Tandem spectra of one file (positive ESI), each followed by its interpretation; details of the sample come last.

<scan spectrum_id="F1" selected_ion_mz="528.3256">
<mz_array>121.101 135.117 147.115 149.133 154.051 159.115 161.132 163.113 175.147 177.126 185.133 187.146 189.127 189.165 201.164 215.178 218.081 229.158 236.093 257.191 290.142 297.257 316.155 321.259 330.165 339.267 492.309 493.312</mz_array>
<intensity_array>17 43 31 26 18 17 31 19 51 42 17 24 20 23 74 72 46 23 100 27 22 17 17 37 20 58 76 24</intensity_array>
<ann>"C9H13+" "C10H15+" "" "C11H17+" "C7H8NO3+" "" "C12H17+" "C11H15O+" "C13H19+" "C12H17O+" "C14H17+" "C14H19+" "C13H17O+" "C14H21+" "C15H21+" "C16H23+" "C12H12NO3+" "C16H21O+" "C12H14NO4+" "C18H25O+" "" "C22H33+" "C18H22NO4+" "C24H33+" "" "C24H35O+" "C31H42NO4+ (loss of 2 H2O)" ""</ann>
</scan>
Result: Tentatively CC(CCC(=O)Nc1ccc(O)c(C(=O)O)c1)C1CCC2C3C(O)CC4CC(O)CCC4(C)C3CCC12C or a related isomer (C31H45NO6, [M+H]+). Class: Steroids and steroid derivatives. (p = 0.51). tR 294 s.
Ranked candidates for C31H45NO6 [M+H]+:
CC(CCC(=O)Nc1ccc(O)c(C(=O)O)c1)C1CCC2C3C(O)CC4CC(O)CCC4(C)C3CCC12C: 0.21
something else: 0.79

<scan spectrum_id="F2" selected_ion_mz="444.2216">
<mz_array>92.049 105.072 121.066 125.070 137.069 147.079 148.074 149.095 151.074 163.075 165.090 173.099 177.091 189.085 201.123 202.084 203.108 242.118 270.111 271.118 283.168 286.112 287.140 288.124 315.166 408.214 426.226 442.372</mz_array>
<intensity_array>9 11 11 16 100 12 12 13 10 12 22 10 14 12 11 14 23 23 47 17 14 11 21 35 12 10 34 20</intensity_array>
<ann>"" "" "C8H9O+" "" "" "" "" "" "" "C10H11O2+" "" "" "C11H13O2+" "" "" "" "C13H15O2+" "C15H16NO2+" "" "" "" "" "" "" "C16H24N2NaO3+" "" "" ""</ann>
</scan>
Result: Ion formula probably C25H31N3NaO3+. This ion alone may not settle the call. (p = 0.51). tR 215 s.

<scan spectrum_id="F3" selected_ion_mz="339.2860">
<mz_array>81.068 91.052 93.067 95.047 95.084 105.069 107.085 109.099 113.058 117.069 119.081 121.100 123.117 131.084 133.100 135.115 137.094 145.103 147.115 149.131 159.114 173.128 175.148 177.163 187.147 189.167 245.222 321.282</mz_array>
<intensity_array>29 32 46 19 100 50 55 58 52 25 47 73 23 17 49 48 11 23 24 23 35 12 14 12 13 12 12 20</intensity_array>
<ann>"" "" "" "C6H7O+" "C7H11+" "C8H9+" "C8H11+" "C8H13+" "C6H9O2+" "C9H9+" "" "C9H13+" "C9H15+" "C10H11+" "C10H13+" "C10H15+" "C9H13O+" "" "C11H15+" "C11H17+" "" "" "C13H19+" "C13H21+" "" "" "" "C21H37O2+ (loss of H2O)"</ann>
</scan>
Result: Ion formula probably C21H39O3+. (p = 0.54). tR 476 s.

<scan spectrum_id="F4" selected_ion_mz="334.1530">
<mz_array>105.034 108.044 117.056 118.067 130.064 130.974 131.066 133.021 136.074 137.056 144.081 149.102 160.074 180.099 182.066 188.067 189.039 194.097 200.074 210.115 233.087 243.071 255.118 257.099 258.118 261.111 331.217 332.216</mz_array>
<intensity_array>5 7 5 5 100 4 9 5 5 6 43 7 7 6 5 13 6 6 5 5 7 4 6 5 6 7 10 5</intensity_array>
<ann>"C7H5O+" "C6H6NO+" "" "" "C9H8N+" "" "" "" "C8H10NO+" "" "C10H10N+" "" "C10H10NO+" "" "" "" "" "C14H12N+" "" "" "" "" "" "" "" "" "" ""</ann>
</scan>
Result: Ion formula probably C20H20N3O2+. (p = 0.69). tR 125 s.

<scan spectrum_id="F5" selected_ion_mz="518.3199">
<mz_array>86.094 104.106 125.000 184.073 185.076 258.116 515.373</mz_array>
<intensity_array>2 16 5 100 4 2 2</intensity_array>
<ann>"" "C5H14NO+" "C2H6O4P+" "C5H15NO4P+" "" "" ""</ann>
</scan>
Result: C26H49NO7P+; most likely C26H48NO7P as [M+H]+. No structure assigned. Class: Glycerophospholipids. (p = 0.87). tR 281 s.

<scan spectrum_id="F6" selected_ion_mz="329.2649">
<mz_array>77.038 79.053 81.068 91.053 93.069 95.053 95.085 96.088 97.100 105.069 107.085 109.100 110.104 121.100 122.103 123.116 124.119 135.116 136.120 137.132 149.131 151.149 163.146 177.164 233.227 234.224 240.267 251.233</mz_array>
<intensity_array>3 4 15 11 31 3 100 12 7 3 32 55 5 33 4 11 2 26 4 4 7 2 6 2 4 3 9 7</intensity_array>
<ann>"" "C6H7+" "" "C7H7+" "C7H9+" "" "C7H11+" "" "C7H13+" "" "C8H11+" "C8H13+" "" "C9H13+" "" "C9H15+" "" "C10H15+" "" "C10H17+" "C11H17+" "" "" "" "C17H29+ (loss of C2H8O4)" "" "" ""</ann>
</scan>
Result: [M+H]+ of C19H36O4; probably 1,2-dihydroxyheptadec-16-en-4-yl acetate, C=CCCCCCCCCCCCC(CC(O)CO)OC(C)=O or a near isomer. Class: Fatty Acyls. (p = 0.70). tR 427 s.
Ranked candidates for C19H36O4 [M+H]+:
Avocadene 1-acetate, C=CCCCCCCCCCCCC(O)CC(O)COC(C)=O: 0.30
1,5-dihydroxyheptadec-16-en-3-yl acetate, C=CCCCCCCCCCCC(O)CC(CCO)OC(C)=O: 0.11
1,2-dihydroxyheptadec-16-en-4-yl acetate, C=CCCCCCCCCCCCC(CC(O)CO)OC(C)=O: 0.07
[(3R,5R)-1,3-dihydroxyheptadec-16-en-5-yl] acetate, C=CCCCCCCCCCCC(CC(O)CCO)OC(C)=O: 0.07
3,5-dihydroxyheptadec-16-enyl acetate, C=CCCCCCCCCCCC(O)CC(O)CCOC(C)=O: 0.04
something else: 0.41

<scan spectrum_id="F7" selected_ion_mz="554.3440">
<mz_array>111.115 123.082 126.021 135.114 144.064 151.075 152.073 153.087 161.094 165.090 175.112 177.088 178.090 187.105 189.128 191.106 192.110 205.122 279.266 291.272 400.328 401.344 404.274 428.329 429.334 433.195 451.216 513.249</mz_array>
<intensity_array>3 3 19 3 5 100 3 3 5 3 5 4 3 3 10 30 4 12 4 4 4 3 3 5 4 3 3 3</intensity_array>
<ann>"" "" "C2H8NO3S+" "" "C6H10NO3+" "C9H11O2+" "" "" "" "" "C12H15O+" "" "" "" "C13H17O+" "C12H15O2+" "" "C13H17O2+" "" "" "" "" "" "" "" "" "" ""</ann>
</scan>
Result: C30H52NO6S+; most likely C30H51NO6S as [M+H]+. No structure assigned. Class: Prenol lipids. (p = 0.89). tR 370 s.
Ranked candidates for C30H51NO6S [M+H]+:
Cc1c(O)cc2c(c1C)OC(C)(CCCC(C)CCCC(C)CCCC(C)C(=O)NCCS(=O)(=O)O)CC2 (in silico): 0.13
something else: 0.87

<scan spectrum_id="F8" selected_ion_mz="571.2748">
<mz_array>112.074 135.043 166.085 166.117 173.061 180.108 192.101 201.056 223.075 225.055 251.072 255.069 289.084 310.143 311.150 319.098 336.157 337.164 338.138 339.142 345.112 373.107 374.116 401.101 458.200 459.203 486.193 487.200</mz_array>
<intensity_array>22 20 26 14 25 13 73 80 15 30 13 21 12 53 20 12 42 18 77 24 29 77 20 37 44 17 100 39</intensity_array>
<ann>"C6H10NO+" "C8H7O2+" "C9H12NO2+" "" "C11H9O2+" "" "C11H14NO2+" "C12H9O3+" "C15H11O2+" "C14H9O3+" "C16H11O3+" "" "" "C19H20NO3+" "C16H23O6+" "C20H15O4+" "" "C18H25O6+" "C20H20NO4+" "" "" "C23H17O5+" "" "C24H17O6+" "C28H28NO5+" "" "C29H28NO6+ (loss of C5H11N)" "C32H27N2O3+ (loss of C2H12O3)"</ann>
</scan>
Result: C34H39N2O6+; most likely C34H38N2O6 as [M+H]+. No structure assigned. Class: Benzodioxoles. A better scan would help confirm this. (p = 0.85). tR 364 s.
Ranked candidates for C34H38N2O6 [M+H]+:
O=C(C1C=CC(c2ccc3c(c2)OCO3)C(C=Cc2ccc3c(c2)OCO3)C1C(=O)N1CCCCC1)N1CCCCC1: 0.23
O=C(C1C=CC(c2ccc3c(c2)OCO3)C(C(=O)N2CCCCC2)C1C=Cc1ccc2c(c1)OCO2)N1CCCCC1: 0.10
Pipercyclobutanamide A(rel), O=C(C=CC1C(C=Cc2ccc3c(c2)OCO3)C(C(=O)N2CCCCC2)C1c1ccc2c(c1)OCO2)N1CCCCC1: 0.04
O=C(C=CC1C(c2ccc3c(c2)OCO3)C=CC(C(=O)N2CCCCC2)C1c1ccc2c(c1)OCO2)N1CCCCC1: 0.04
something else: 0.59

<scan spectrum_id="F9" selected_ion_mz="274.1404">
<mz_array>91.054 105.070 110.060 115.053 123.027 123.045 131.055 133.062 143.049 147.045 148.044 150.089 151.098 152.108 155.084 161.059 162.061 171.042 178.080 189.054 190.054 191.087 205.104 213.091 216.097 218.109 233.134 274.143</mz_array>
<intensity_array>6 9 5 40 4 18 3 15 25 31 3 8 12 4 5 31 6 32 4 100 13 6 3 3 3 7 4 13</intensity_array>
<ann>"C7H7+" "C8H9+" "C6H8NO+" "C9H7+" "" "C7H7O2+" "" "" "C10H7O+" "C9H7O2+" "" "C9H12NO+" "" "" "C12H11+" "C10H9O2+" "" "" "" "C11H9O3+ (loss of C5H11N)" "" "C15H11+ (loss of CH9NO3)" "" "" "" "" "" "C16H20NO3+ precursor"</ann>
</scan>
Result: Ion formula probably C16H20NO3+. (p = 0.70). tR 187 s.

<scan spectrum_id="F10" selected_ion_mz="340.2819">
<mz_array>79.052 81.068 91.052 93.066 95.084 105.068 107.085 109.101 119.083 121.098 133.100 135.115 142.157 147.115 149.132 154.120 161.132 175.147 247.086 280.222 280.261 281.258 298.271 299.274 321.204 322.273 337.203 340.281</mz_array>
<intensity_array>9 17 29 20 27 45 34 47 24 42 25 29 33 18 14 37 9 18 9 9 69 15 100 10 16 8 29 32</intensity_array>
<ann>"C6H7+" "C6H9+" "" "" "C7H11+" "C8H9+" "C8H11+" "C8H13+" "" "" "C10H13+" "C10H15+" "C9H20N+" "C11H15+" "C11H17+" "" "C12H17+" "C13H19+" "" "" "C18H34NO+ (loss of C2H4O2)" "" "C18H36NO2+ (loss of C2H2O)" "" "" "C20H36NO2+ (loss of H2O)" "" "C20H38NO3+ precursor"</ann>
</scan>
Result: Ion formula probably C20H38NO3+. (p = 0.76). tR 459 s.

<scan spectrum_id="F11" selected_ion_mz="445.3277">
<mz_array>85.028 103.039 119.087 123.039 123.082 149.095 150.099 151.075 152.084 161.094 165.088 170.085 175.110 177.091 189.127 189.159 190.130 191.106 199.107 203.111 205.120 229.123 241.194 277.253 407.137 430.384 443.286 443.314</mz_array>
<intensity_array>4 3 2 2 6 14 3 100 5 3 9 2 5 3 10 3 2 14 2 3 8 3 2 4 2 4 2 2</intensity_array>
<ann>"C4H5O2+" "" "" "" "" "C10H13O+" "" "C9H11O2+" "" "" "" "" "C12H15O+" "" "C13H17O+" "" "" "C12H15O2+" "" "" "C13H17O2+" "" "" "C19H33O+" "" "" "" ""</ann>
</scan>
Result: C28H45O4+; most likely C28H44O4 as [M+H]+. No structure assigned. Class: Prenol lipids. (p = 0.85). tR 390 s.

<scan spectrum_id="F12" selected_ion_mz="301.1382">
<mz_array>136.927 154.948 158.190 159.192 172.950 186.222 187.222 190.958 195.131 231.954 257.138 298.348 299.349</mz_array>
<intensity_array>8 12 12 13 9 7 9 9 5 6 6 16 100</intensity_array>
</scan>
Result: Ion formula probably C16H22NaO4+. This ion alone may not settle the call. Much of the strong signal is not assigned to this ion. tR 395 s.

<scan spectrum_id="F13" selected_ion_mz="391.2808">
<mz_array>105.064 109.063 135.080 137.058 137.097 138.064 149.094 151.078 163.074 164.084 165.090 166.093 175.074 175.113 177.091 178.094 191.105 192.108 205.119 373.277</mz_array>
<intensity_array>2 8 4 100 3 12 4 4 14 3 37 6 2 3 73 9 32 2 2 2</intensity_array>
<ann>"" "C7H9O+" "" "C8H9O2+" "" "" "" "" "C10H11O2+" "" "C10H13O2+" "" "" "" "C11H13O2+" "" "C12H15O2+" "" "" ""</ann>
</scan>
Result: C24H39O4+; most likely C24H38O4 as [M+H]+. No structure assigned. (p = 0.79). tR 444 s.
Ranked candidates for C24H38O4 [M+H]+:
Cc1cc(O)cc2c1OC(C)(CCCC(C)CCCC(C)CCC(=O)O)CC2 (in silico): 0.10
something else: 0.90

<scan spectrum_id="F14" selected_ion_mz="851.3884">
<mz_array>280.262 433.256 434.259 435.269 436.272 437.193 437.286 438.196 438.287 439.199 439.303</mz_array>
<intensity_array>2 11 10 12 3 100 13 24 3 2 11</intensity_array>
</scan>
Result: Ion formula probably C48H60NaO12+. (p = 0.79). tR 268 s.
Ranked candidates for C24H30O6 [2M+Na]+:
Eplerenone, COC(=O)C1CC2=CC(=O)CCC2(C)C23OC2CC2(C)C(CCC24CCC(=O)O4)C13: 0.30
something else: 0.70

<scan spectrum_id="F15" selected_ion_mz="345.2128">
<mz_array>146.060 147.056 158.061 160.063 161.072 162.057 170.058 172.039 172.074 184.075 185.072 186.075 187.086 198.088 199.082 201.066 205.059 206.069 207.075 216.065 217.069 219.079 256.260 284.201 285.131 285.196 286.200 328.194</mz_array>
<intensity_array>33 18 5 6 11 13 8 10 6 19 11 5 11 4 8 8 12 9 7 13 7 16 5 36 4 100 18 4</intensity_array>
<ann>"C9H8NO+" "C8H7N2O+" "C10H8NO+" "" "C9H9N2O+" "C9H8NO2+" "" "C10H6NO2+" "C11H10NO+" "C12H10NO+" "C11H9N2O+" "" "C11H11N2O+" "" "" "C11H9N2O2+" "C10H9N2O3+" "" "C10H11N2O3+" "C12H10NO3+" "" "C11H11N2O3+" "" "C19H26NO+ (loss of CH3NO2)" "" "C18H25N2O+ (loss of C2H4O2)" "" ""</ann>
</scan>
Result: C20H29N2O3+; most likely C20H28N2O3 as [M+H]+. No structure assigned. (p = 0.83). tR 230 s.

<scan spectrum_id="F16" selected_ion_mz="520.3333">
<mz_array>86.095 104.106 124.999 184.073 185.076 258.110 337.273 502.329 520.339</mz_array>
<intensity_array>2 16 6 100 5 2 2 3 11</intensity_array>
<ann>"" "C5H14NO+" "C2H6O4P+" "C5H15NO4P+" "" "" "" "" "C26H51NO7P+ precursor"</ann>
</scan>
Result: A weak lead: LPC 18:2, C26H50NO7P, [M+H]+. (p = 0.67). tR 314 s.

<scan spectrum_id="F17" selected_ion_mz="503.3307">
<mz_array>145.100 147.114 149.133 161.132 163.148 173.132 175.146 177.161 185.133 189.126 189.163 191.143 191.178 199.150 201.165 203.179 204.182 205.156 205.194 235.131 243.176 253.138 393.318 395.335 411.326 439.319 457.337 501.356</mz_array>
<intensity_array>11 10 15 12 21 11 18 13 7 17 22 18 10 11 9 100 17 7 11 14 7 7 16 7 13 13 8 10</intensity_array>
<ann>"C11H13+" "" "C11H17+" "C12H17+" "C12H19+" "C13H17+" "" "" "C14H17+" "C13H17O+" "C14H21+" "C13H19O+" "C14H23+" "C15H19+" "C15H21+" "C15H23+" "" "C14H21O+" "C15H25+" "C14H19O3+" "C17H23O+" "" "" "C28H43O+" "C28H43O2+ (loss of C2H4O4)" "C29H43O3+ (loss of CH2O2 + H2O)" "" ""</ann>
</scan>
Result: [M+H]+ of C30H46O6; probably Medicagenic acid, CC1(C)CCC2(C(=O)O)CCC3(C)C(=CCC4C5(C)CC(O)C(O)C(C)(C(=O)O)C5CCC43C)C2C1 or a near isomer. (p = 0.81). tR 269 s.
Ranked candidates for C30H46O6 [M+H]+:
Medicagenic acid, CC1(C)CCC2(C(=O)O)CCC3(C)C(=CCC4C5(C)CC(O)C(O)C(C)(C(=O)O)C5CCC43C)C2C1: 0.34
something else: 0.66

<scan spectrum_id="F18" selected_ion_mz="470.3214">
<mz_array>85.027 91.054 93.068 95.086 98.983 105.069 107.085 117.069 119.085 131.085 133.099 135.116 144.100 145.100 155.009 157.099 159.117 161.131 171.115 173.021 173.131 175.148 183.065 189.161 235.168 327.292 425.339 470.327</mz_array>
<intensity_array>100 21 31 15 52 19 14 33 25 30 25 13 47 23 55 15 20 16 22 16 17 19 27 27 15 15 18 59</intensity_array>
<ann>"C4H5O2+" "C7H7+" "C7H9+" "C7H11+" "" "C8H9+" "C8H11+" "C9H9+" "C9H11+" "C10H11+" "C10H13+" "C10H15+" "C7H14NO2+" "C11H13+" "" "C12H13+" "C12H15+" "C12H17+" "C13H15+" "" "C13H17+" "C13H19+" "C9H11O4+" "" "C15H23O2+" "" "" "C29H44NO4+ precursor"</ann>
</scan>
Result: Probably CAR 22:6;O, C29H45NO5, as [M+H-H2O]+. (p = 0.74). tR 362 s.

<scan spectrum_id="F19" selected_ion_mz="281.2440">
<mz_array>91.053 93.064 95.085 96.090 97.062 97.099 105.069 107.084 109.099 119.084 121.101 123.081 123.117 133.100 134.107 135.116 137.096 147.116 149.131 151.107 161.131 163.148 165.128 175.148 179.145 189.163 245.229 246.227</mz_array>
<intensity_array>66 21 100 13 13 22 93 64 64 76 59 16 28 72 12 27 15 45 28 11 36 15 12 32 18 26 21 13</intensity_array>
<ann>"C7H7+" "" "C7H11+" "" "" "" "C8H9+" "C8H11+" "" "C9H11+" "C9H13+" "C8H11O+" "C9H15+" "C10H13+" "" "C10H15+" "C9H13O+" "C11H15+" "C11H17+" "" "" "C12H19+" "C11H17O+" "" "C12H19O+" "" "C18H29+ (loss of 2 H2O)" ""</ann>
</scan>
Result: C18H33O2+; most likely C18H32O2 as [M+H]+. No structure assigned. (p = 0.76). tR 375 s.

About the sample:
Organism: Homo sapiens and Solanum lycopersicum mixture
Instrument: maXis
Sample: extract: 70/30 methanol/water, SPE Oasis HLB; material: mixture of human serum (NIST SRM 1950), human fecal extracts and tomato seedling extract; serum percent: 0
Study: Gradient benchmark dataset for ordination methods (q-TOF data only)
